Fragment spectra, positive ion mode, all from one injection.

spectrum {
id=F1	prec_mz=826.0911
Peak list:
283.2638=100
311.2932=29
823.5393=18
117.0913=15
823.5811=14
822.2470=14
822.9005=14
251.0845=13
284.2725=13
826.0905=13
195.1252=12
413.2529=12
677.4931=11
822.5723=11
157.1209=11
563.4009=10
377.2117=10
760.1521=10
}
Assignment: Small ions: 117.0913 C6H13O2+. Retention 9.0 min.

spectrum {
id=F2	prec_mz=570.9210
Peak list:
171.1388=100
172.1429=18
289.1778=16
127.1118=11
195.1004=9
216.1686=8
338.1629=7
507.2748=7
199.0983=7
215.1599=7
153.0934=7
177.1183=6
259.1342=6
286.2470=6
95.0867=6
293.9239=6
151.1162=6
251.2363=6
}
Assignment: Small ions: 171.1388 C10H19O2+. Retention 9.4 min.

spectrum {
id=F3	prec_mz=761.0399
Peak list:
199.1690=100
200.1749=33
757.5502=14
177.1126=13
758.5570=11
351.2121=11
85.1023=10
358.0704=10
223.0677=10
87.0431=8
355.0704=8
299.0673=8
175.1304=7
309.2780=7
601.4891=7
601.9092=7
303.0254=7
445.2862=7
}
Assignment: Small ions: 87.0431 C4H7O2+. Retention 9.5 min.

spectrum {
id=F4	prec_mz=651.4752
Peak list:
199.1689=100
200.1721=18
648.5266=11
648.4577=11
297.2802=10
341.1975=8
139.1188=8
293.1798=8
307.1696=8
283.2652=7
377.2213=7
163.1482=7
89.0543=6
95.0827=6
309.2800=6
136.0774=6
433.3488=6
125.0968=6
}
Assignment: Small ions: 163.1482 C12H19+, 125.0968 C8H13O+. Retention 9.7 min.

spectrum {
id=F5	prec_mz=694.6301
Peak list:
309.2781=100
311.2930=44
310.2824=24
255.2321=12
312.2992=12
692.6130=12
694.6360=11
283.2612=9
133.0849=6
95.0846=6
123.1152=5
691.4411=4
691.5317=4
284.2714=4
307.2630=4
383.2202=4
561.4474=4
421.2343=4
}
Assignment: Ion formula probably C43H84NO5+. Confidence 0.59. Retention 9.8 min.
Peaks: 95.0846 = C7H11+ | 255.2321 = C16H31O2+ | 309.2781 = C20H37O2+ | 311.2930 = C20H39O2+ | 694.6360 = C43H84NO5+ (precursor)
Ranked candidates for C43H84NO5 [M]+: CCCCCCCCC=CCCCCCCCC(=O)OCC[N+](C)(CCO)CCOC(=O)CCCCCCCCCCCCCCCCC 0.48 | none of these 0.52

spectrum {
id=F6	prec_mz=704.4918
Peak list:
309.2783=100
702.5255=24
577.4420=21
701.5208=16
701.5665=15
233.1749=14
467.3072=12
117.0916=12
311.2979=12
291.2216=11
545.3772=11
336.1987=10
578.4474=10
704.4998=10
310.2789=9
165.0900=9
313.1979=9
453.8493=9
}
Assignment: Small ions: 117.0916 C6H13O2+. Retention 9.9 min.

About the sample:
Organism: Homo sapiens
Mass spectrometer: maXis
Side: Right
Extract: methanol 100%
Material: face skin swab
Method: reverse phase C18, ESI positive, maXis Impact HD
Clinical group: transplant recipients, chronic illness
Time: lab visit
Treatment: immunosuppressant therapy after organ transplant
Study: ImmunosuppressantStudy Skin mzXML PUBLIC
